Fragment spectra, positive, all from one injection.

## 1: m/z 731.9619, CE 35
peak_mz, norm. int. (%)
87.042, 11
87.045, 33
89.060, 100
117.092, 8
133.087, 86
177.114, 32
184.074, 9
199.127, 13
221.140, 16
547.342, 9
Fragments with one fitting formula: 117.092 C6H13O2+, 89.060 C4H9O2+, 87.045 C4H7O2+. Possible markers: 89.060 (polyethylene glycol unit). The spectrum may be mixed. tR 4.4 min.

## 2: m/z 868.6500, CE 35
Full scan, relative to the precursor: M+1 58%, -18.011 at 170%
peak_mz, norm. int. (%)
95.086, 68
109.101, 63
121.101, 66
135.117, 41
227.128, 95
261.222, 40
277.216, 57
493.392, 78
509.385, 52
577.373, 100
Fragments with one fitting formula: 109.101 C8H13+, 95.086 C7H11+. tR 4.4 min.

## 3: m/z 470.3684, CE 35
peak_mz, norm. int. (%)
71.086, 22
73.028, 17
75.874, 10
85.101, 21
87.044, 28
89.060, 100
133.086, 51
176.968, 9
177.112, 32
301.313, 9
Ion formula probably C23H52NO8+. (p = 0.65). tR 4.4 min.
Possible structures for C23H48O8 [M+NH4]+ (probability): CCCCCCCCCOCCOCCOCCOCCOCCOCCOCCO, p=30%; something else, p=70%
Assigned peaks: 71.086 C5H11+; 73.028 C3H5O2+; 85.101 C6H13+; 87.044 C4H7O2+; 89.060 C4H9O2+; 177.112 C8H17O4+

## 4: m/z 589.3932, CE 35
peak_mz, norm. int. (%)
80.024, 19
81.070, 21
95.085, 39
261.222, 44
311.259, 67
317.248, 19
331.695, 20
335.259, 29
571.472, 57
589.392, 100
Fragments with one fitting formula: 95.085 C7H11+, 81.070 C6H9+, 80.024 C3H2N3+. tR 4.4 min.

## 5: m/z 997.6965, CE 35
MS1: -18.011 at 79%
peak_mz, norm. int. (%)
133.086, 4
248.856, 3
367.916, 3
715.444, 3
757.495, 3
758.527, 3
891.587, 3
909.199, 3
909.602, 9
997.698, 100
Ion formula probably C57H98NaO12+. Another ion of the same compound would help confirm this. tR 4.4 min.

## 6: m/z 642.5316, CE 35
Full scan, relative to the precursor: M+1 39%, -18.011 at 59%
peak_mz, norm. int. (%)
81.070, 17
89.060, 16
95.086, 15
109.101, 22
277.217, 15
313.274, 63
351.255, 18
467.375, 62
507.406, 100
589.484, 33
Ion formula probably C37H72NO7+. (p = 0.77). tR 4.4 min.
Assigned peaks: 81.070 C6H9+; 95.086 C7H11+; 109.101 C8H13+; 277.217 C18H29O2+; 313.274 C19H37O3+; 351.255 C24H33NO+•; 467.375 C28H51O5+; 589.484 C37H65O5+ (2 H2O + NH3 lost)

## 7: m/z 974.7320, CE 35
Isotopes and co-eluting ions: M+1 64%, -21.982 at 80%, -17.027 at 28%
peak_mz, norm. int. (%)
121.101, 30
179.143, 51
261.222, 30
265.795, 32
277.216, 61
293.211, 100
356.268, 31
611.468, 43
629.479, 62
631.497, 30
Unknown. tR 4.4 min.

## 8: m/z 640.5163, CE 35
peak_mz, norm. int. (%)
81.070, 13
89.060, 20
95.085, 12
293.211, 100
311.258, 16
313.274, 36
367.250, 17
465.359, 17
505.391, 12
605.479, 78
Likely formula C37H66O7 ([M+NH4]+, ion C37H70NO7+). (p = 0.88) The spectrum may be mixed. tR 4.4 min.
Assigned peaks: 81.070 C6H9+; 95.085 C7H11+; 293.211 C18H29O3+; 311.258 C19H35O3+; 313.274 C19H37O3+; 367.250 C21H35O5+; 465.359 C28H49O5+; 605.479 C37H65O6+ (H2O + NH3 lost)

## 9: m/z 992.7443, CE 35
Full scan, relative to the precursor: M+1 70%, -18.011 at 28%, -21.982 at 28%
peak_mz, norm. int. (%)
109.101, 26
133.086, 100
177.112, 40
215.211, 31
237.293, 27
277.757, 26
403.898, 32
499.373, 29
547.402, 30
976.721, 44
Ion formula probably C57H102NO12+. A better scan would help confirm this. tR 4.4 min.

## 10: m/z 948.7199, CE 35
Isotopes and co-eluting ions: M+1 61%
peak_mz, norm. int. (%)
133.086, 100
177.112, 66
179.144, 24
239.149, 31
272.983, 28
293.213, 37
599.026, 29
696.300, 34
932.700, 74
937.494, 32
Ion formula probably C48H102NO16+. A better scan would help confirm this. tR 4.5 min.

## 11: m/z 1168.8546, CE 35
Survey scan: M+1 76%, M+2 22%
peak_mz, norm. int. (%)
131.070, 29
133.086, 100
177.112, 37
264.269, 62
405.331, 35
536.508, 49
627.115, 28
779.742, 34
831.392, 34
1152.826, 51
Fragments with one fitting formula: 131.070 C6H11O3+. tR 4.5 min.

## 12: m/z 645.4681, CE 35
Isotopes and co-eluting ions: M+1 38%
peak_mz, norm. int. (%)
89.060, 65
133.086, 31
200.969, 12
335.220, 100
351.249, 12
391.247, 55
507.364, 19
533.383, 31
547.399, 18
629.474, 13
Likely formula C37H66O7 ([M+Na]+, ion C37H66NaO7+). Another ion of the same compound would help confirm this. (p = 0.76). tR 4.5 min.
Assigned peaks: 507.364 C28H52NaO6+

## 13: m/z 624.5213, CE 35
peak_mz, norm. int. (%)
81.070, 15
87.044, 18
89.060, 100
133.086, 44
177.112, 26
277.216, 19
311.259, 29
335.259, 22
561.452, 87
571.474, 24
Ion formula probably C37H70NO6+. The spectrum may be mixed. tR 4.5 min.
Assigned peaks: 81.070 C6H9+; 87.044 C4H7O2+; 277.216 C18H29O2+; 311.259 C19H35O3+; 335.259 C21H35O3+; 561.452 C35H61O5+ (C2H9NO lost); 571.474 C37H63O4+ (2 H2O + NH3 lost)

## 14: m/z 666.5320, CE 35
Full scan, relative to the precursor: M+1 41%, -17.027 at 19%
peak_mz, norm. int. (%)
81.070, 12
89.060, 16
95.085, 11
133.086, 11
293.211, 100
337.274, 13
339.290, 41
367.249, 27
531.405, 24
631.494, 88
Likely formula C39H68O7 ([M+NH4]+, ion C39H72NO7+). (p = 0.82). tR 4.5 min.
Assigned peaks: 81.070 C6H9+; 95.085 C7H11+; 293.211 C18H29O3+; 337.274 C21H37O3+; 339.290 C21H39O3+; 367.249 C21H35O5+; 631.494 C39H67O6+ (H2O + NH3 lost)

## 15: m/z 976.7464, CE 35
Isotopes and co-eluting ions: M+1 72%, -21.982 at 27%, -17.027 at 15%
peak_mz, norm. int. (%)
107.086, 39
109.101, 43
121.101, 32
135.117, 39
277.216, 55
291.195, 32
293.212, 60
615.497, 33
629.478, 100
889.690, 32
Fragments with one fitting formula: 109.101 C8H13+, 107.086 C8H11+. tR 4.5 min.

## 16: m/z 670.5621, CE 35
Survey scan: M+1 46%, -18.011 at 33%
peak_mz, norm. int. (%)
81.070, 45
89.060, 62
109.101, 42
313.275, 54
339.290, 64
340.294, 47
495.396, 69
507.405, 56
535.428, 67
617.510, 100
Ion formula probably C39H76NO7+. A better scan would help confirm this. (p = 0.87). tR 4.5 min.
Assigned peaks: 81.070 C6H9+; 109.101 C8H13+; 313.275 C19H37O3+; 339.290 C21H39O3+

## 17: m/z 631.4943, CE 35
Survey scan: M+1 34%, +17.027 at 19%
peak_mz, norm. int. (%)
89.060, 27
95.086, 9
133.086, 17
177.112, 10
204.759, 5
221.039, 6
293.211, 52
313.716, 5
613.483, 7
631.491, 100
Neutral losses: H2O to 613.483. Fragments with one fitting formula: 95.086 C7H11+, 89.060 C4H9O2+. Possible markers: 89.060 (polyethylene glycol unit). tR 4.5 min.

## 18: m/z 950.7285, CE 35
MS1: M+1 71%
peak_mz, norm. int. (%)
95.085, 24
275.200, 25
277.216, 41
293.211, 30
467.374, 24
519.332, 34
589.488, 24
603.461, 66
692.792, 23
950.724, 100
Ion formula probably C48H102NO16+. What was isolated is the M+2 isotope of that ion. tR 4.5 min.

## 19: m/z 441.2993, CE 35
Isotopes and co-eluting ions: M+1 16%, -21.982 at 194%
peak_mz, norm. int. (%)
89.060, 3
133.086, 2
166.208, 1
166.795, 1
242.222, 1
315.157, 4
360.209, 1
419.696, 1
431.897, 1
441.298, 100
The ion is C26H42NaO4+. Class: Benzene and substituted derivatives. A better scan would help confirm this. (p = 0.90). tR 4.5 min.
Possible structures for C26H42O4 [M+Na]+ (probability): Diisononyl phthalate, CC(C)CCCCCCOC(=O)c1ccccc1C(=O)OCCCCCCC(C)C, p=26%; Bis(3,5,5-trimethylhexyl) phthalate, CC(CCOC(=O)c1ccccc1C(=O)OCCC(C)CC(C)(C)C)CC(C)(C)C, p=7%; CCC(C)CCCCCOC(=O)c1ccccc1C(=O)OCC(C)CCC(C)CC, p=3%; bis(2-methyloctyl) benzene-1,2-dicarboxylate, CCCCCCC(C)COC(=O)c1ccccc1C(=O)OCC(C)CCCCCC, p=3%; something else, p=61%
Assigned peaks: 315.157 C17H24NaO4+; 441.298 precursor

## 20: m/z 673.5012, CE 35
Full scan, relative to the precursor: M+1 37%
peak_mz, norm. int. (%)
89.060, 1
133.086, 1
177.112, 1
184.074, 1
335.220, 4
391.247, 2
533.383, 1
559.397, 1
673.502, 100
Ion formula probably C39H70NaO7+. tR 4.6 min.
Assigned peaks: 184.074 C9H12O4+•; 335.220 C18H32NaO4+; 559.397 C32H56NaO6+; 673.502 precursor

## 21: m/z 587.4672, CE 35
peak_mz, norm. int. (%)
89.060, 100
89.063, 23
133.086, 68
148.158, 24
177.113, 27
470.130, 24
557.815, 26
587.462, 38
Ion formula probably C37H63O5+. A better scan would help confirm this. (p = 0.70). tR 4.6 min.

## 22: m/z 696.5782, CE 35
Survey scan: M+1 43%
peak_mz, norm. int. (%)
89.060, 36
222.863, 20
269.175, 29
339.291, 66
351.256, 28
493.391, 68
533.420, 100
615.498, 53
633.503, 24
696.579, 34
Ion formula probably C41H78NO7+. A better scan would help confirm this. tR 4.6 min.

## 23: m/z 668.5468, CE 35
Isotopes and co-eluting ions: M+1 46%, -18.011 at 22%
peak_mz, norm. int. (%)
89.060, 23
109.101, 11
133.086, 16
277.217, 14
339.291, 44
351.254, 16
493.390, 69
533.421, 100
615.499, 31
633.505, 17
Likely formula C39H70O7 ([M+NH4]+, ion C39H74NO7+). A better scan would help confirm this. (p = 0.76). tR 4.6 min.
Assigned peaks: 109.101 C8H13+; 277.217 C18H29O2+; 339.291 C21H39O3+; 351.254 C21H35O4+; 493.390 C30H53O5+; 615.499 C39H67O5+ (2 H2O + NH3 lost)

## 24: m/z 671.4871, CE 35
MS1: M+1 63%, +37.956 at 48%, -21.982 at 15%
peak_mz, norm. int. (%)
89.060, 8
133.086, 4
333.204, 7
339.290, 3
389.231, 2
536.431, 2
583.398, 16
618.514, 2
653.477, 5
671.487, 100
Ion formula probably C39H68NaO7+. tR 4.6 min.
Assigned peaks: 333.204 C18H30NaO4+; 339.290 C21H39O3+; 583.398 C34H56NaO6+ (C5H12O lost); 653.477 C39H66NaO6+ (H2O lost); 671.487 precursor

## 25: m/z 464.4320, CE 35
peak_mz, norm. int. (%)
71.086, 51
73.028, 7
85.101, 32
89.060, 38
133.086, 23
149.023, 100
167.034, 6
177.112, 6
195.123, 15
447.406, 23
The ion is C26H58NO5+. Class: Organooxygen compounds. A better scan would help confirm this. (p = 0.97) The spectrum may be mixed. tR 4.6 min.
Assigned peaks: 71.086 C5H11+; 73.028 C3H5O2+; 85.101 C6H13+; 195.123 C8H19O5+; 447.406 C26H55O5+ (NH3 lost)

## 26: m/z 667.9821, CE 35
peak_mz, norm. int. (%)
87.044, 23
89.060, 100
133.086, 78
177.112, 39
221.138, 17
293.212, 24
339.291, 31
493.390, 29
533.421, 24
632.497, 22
Fragments with one fitting formula: 89.060 C4H9O2+, 87.044 C4H7O2+. Possible markers: 89.060 (polyethylene glycol unit). The spectrum may be mixed. tR 4.6 min.

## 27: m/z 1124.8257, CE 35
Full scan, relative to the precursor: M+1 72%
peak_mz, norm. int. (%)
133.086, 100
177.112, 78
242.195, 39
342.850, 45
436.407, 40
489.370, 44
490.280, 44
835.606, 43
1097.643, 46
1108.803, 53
No confident match or formula. tR 4.6 min.

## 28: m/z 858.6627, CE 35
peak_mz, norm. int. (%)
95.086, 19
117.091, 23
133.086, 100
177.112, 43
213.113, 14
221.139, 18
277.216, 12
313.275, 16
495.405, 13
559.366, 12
Fragments with one fitting formula: 117.091 C6H13O2+, 95.086 C7H11+. The spectrum may be mixed. tR 4.6 min.

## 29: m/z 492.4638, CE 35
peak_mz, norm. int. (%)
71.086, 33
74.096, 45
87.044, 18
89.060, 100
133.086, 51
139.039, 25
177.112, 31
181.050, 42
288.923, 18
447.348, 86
Ion formula probably C28H62NO5+. (p = 0.44) The spectrum may be mixed. tR 4.6 min.
Assigned peaks: 71.086 C5H11+; 87.044 C4H7O2+

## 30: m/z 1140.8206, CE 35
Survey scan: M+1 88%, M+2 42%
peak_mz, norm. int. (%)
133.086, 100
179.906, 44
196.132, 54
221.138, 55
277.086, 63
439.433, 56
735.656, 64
Ion formula probably C56H118NO21+. (p = 0.72). tR 4.7 min.
Assigned peaks: 196.132 C11H18NO2+; 221.138 C10H21O5+; 277.086 C18H13O3+

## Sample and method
Organism: Homo sapiens
Mass spectrometer: Obitrap ID-X Tribrid
Time: 2-10 days (fresh, pre-placement)
Clinical group: deceased body donor
Decomposition stage: Fresh
Material: tibial bone
Method: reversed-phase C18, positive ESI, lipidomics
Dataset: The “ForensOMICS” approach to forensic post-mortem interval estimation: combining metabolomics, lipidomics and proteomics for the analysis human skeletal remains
